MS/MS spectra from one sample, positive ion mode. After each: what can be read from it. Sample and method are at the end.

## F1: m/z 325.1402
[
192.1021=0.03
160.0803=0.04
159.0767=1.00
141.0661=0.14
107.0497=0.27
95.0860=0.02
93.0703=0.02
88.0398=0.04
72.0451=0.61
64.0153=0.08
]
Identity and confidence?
Fragments with one fitting formula: 159.0767 C6H11N2O3+, 141.0661 C6H9N2O2+, 107.0497 C7H7O+, 72.0451 C3H6NO+. RT 4.9 min.

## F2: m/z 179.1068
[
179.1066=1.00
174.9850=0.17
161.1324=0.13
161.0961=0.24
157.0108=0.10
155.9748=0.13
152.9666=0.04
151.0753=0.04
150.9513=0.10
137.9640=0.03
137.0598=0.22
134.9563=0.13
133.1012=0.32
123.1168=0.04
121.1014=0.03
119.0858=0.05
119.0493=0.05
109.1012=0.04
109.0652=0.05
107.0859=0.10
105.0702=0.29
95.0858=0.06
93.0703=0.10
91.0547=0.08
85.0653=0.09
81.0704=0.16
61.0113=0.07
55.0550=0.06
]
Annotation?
Fragments with one fitting formula: 123.1168 C9H15+, 119.0858 C9H11+, 109.1012 C8H13+, 109.0652 C7H9O+, 107.0859 C8H11+, 105.0702 C8H9+, 95.0858 C7H11+, 93.0703 C7H9+, 91.0547 C7H7+, 85.0653 C5H9O+, 81.0704 C6H9+, 55.0550 C4H7+. Commonly read as 91.0547 (benzyl or tropylium), though other structures fit. RT 4.8 min.

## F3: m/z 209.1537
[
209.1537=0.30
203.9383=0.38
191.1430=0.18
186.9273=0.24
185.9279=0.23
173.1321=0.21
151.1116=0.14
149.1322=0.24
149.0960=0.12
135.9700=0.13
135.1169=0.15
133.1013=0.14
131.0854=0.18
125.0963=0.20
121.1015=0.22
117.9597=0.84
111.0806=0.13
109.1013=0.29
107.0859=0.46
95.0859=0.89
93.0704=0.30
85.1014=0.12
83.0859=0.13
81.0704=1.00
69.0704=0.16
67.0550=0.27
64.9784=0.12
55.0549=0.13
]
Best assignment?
Fragments with one fitting formula: 149.1322 C11H17+, 125.0963 C8H13O+, 111.0806 C7H11O+, 109.1013 C8H13+, 107.0859 C8H11+, 95.0859 C7H11+, 93.0704 C7H9+, 85.1014 C6H13+, 83.0859 C6H11+, 81.0704 C6H9+, 69.0704 C5H9+, 67.0550 C5H7+, 55.0549 C4H7+. RT 4.7 min.

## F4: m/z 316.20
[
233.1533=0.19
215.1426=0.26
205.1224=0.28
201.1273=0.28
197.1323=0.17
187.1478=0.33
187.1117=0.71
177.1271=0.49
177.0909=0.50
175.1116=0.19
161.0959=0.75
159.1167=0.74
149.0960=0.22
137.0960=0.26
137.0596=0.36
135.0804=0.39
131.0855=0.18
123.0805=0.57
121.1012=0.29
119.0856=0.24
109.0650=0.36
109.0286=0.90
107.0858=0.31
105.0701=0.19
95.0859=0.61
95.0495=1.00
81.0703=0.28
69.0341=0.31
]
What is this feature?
Ion formula C20H27O3+; adduct and structure open. What was isolated is the M+1 isotope of that ion. (p = 0.97). RT 4.8 min.

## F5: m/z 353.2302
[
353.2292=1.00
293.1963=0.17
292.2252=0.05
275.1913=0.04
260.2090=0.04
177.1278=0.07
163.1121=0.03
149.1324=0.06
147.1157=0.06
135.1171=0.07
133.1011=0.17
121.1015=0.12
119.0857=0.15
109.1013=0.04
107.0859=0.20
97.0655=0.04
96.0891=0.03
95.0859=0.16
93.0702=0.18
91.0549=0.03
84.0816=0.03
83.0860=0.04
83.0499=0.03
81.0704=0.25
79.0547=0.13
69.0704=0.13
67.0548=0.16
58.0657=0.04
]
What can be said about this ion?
Fragments with one fitting formula: 149.1324 C11H17+, 119.0857 C9H11+, 109.1013 C8H13+, 107.0859 C8H11+, 97.0655 C6H9O+, 95.0859 C7H11+, 93.0702 C7H9+, 91.0549 C7H7+, 84.0816 C5H10N+, 83.0860 C6H11+, 83.0499 C5H7O+, 81.0704 C6H9+, 79.0547 C6H7+, 69.0704 C5H9+, 67.0548 C5H7+, 58.0657 C3H8N+. RT 4.7 min.

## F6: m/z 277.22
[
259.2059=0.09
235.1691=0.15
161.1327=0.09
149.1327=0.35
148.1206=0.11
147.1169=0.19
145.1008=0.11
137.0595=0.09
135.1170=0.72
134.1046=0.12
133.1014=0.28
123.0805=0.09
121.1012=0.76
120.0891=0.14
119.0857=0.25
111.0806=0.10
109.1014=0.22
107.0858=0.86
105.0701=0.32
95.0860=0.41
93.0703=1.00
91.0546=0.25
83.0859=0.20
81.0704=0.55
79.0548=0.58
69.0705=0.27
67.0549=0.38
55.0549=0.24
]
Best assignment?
Fragments with one fitting formula: 69.0705 C5H9+, 67.0549 C5H7+, 55.0549 C4H7+. RT 4.8 min.

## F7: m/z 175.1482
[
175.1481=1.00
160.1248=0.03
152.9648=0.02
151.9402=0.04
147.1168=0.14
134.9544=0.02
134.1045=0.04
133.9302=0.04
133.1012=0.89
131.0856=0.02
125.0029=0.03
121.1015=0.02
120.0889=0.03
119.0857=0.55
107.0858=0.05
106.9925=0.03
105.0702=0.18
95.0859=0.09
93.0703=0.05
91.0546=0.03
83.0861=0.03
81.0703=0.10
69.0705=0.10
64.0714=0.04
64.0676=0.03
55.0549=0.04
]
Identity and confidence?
Fragments with one fitting formula: 119.0857 C9H11+, 107.0858 C8H11+, 105.0702 C8H9+, 95.0859 C7H11+, 93.0703 C7H9+, 81.0703 C6H9+, 69.0705 C5H9+. RT 4.8 min.

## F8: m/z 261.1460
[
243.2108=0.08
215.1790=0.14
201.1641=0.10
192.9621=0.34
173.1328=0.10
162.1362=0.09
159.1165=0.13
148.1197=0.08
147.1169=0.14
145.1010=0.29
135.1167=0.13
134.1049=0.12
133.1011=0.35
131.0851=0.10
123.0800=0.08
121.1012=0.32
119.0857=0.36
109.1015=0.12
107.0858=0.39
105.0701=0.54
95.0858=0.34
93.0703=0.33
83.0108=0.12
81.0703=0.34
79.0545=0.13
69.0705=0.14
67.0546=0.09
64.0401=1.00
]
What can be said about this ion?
Fragments with one fitting formula: 119.0857 C9H11+, 109.1015 C8H13+, 107.0858 C8H11+, 105.0701 C8H9+, 95.0858 C7H11+, 93.0703 C7H9+, 81.0703 C6H9+, 79.0545 C6H7+, 69.0705 C5H9+, 67.0546 C5H7+. RT 4.9 min.

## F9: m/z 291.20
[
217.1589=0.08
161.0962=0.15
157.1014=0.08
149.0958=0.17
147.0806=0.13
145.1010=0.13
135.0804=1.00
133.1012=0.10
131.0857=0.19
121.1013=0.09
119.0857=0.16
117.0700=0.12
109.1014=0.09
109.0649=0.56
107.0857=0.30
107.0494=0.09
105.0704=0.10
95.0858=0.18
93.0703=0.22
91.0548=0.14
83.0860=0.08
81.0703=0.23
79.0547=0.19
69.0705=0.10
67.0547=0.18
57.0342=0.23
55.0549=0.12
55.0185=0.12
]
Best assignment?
Fragments with one fitting formula: 91.0548 C7H7+, 83.0860 C6H11+, 81.0703 C6H9+, 79.0547 C6H7+, 69.0705 C5H9+, 67.0547 C5H7+, 57.0342 C3H5O+, 55.0549 C4H7+, 55.0185 C3H3O+. RT 4.6 min.

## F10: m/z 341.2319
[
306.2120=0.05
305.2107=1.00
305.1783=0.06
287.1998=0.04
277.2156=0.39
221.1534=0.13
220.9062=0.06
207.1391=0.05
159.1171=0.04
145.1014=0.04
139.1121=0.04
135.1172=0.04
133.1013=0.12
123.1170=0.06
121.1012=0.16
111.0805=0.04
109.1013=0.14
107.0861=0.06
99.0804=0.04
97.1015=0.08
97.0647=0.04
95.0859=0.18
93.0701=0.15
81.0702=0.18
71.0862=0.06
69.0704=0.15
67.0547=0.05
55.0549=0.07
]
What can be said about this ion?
Fragments with one fitting formula: 123.1170 C9H15+, 109.1013 C8H13+, 107.0861 C8H11+, 97.1015 C7H13+, 95.0859 C7H11+, 93.0701 C7H9+, 81.0702 C6H9+, 71.0862 C5H11+, 69.0704 C5H9+, 67.0547 C5H7+, 55.0549 C4H7+. RT 4.7 min.

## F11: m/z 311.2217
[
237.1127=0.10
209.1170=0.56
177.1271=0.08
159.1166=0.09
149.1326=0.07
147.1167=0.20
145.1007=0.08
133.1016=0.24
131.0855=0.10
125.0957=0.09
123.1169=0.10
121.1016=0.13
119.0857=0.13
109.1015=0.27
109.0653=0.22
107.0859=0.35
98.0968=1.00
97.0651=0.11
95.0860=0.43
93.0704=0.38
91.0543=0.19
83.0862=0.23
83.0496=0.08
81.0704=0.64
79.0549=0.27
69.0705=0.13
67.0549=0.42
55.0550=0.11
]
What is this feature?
Fragments with one fitting formula: 149.1326 C11H17+, 123.1169 C9H15+, 119.0857 C9H11+, 109.1015 C8H13+, 109.0653 C7H9O+, 107.0859 C8H11+, 98.0968 C6H12N+, 97.0651 C6H9O+, 95.0860 C7H11+, 93.0704 C7H9+, 91.0543 C7H7+, 83.0862 C6H11+, 83.0496 C5H7O+, 81.0704 C6H9+, 79.0549 C6H7+, 69.0705 C5H9+, 67.0549 C5H7+, 55.0550 C4H7+. Commonly read as 91.0543 (benzyl or tropylium), though other structures fit. RT 4.7 min.

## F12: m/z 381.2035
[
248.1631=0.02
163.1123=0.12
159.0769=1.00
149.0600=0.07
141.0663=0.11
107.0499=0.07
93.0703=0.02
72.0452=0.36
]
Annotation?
Fragments with one fitting formula: 163.1123 C11H15O+, 159.0769 C6H11N2O3+, 141.0663 C6H9N2O2+, 107.0499 C7H7O+, 72.0452 C3H6NO+. RT 4.9 min.

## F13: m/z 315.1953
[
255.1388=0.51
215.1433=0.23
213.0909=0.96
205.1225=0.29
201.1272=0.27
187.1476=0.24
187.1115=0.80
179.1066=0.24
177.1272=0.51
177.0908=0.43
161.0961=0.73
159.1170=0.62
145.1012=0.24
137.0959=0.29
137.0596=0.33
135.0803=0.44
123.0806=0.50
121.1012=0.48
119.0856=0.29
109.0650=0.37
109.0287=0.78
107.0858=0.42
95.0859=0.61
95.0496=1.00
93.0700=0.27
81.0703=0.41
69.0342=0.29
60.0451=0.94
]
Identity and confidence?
Fragments with one fitting formula: 159.1170 C12H15+, 145.1012 C11H13+, 123.0806 C8H11O+, 119.0856 C9H11+, 109.0650 C7H9O+, 109.0287 C6H5O2+, 107.0858 C8H11+, 95.0859 C7H11+, 95.0496 C6H7O+, 93.0700 C7H9+, 81.0703 C6H9+, 69.0342 C4H5O+, 60.0451 C2H6NO+. RT 4.7 min.

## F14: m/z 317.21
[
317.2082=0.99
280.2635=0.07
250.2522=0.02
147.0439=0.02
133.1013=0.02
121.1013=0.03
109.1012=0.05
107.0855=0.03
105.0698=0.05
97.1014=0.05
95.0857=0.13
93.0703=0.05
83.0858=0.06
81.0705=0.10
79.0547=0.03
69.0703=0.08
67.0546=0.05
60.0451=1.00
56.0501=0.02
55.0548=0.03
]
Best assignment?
Fragments with one fitting formula: 95.0857 C7H11+, 83.0858 C6H11+, 81.0705 C6H9+, 69.0703 C5H9+, 60.0451 C2H6NO+. RT 4.7 min.

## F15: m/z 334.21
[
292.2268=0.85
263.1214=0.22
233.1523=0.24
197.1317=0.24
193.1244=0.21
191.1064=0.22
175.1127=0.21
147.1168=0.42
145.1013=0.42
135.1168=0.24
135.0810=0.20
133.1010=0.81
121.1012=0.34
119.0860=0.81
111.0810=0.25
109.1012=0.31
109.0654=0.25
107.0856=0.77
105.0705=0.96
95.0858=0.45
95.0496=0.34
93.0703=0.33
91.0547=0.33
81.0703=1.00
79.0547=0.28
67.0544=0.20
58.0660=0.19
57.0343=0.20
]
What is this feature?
Fragments with one fitting formula: 135.0810 C9H11O+, 119.0860 C9H11+, 111.0810 C7H11O+, 109.1012 C8H13+, 109.0654 C7H9O+, 107.0856 C8H11+, 105.0705 C8H9+, 95.0858 C7H11+, 95.0496 C6H7O+, 93.0703 C7H9+, 91.0547 C7H7+, 81.0703 C6H9+, 79.0547 C6H7+, 67.0544 C5H7+, 57.0343 C3H5O+. Commonly read as 91.0547 (benzyl or tropylium), though other structures fit. RT 4.6 min.

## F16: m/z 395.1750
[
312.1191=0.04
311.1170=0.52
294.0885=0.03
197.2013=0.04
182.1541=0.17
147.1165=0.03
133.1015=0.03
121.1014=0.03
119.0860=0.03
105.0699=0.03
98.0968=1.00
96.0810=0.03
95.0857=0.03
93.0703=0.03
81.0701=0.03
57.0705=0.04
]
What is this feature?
Fragments with one fitting formula: 98.0968 C6H12N+. RT 4.9 min.

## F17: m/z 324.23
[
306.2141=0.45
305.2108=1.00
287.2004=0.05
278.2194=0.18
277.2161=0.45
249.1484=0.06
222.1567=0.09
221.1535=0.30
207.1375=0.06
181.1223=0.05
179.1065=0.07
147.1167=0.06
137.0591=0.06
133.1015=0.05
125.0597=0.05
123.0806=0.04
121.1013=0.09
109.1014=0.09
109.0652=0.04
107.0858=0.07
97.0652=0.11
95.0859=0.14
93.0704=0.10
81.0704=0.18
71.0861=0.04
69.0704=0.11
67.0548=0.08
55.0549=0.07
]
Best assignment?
Fragments with one fitting formula: 109.1014 C8H13+, 107.0858 C8H11+, 97.0652 C6H9O+, 95.0859 C7H11+, 93.0704 C7H9+, 81.0704 C6H9+, 69.0704 C5H9+, 67.0548 C5H7+, 55.0549 C4H7+. RT 4.8 min.

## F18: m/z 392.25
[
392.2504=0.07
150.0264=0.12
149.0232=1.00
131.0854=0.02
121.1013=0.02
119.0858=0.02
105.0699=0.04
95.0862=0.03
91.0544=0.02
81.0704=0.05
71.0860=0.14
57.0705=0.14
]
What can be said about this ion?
Fragments with one fitting formula: 71.0860 C5H11+, 57.0705 C4H9+. RT 4.9 min.

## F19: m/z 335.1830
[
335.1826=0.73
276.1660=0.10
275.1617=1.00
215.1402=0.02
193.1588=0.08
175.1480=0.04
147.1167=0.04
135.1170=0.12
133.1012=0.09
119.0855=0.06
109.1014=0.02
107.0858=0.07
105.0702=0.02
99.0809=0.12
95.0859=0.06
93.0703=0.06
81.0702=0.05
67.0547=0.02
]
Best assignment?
Fragments with one fitting formula: 119.0855 C9H11+, 107.0858 C8H11+, 99.0809 C6H11O+, 95.0859 C7H11+, 93.0703 C7H9+, 81.0702 C6H9+. RT 4.8 min.

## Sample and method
Source: Euphorbiaceae
Acquired on: Q-Exactive Plus
Preparation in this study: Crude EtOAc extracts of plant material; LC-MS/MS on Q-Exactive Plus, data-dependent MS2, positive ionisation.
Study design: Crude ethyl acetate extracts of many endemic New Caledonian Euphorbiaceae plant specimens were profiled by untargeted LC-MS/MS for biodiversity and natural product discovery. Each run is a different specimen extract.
Material: plant crude extract
Method: Q-Exactive Plus, ddMS2, positive mode
Extract: ethyl acetate
Setting: New Caledonia
Data set: New Caledonian Euphorbiaceae part2
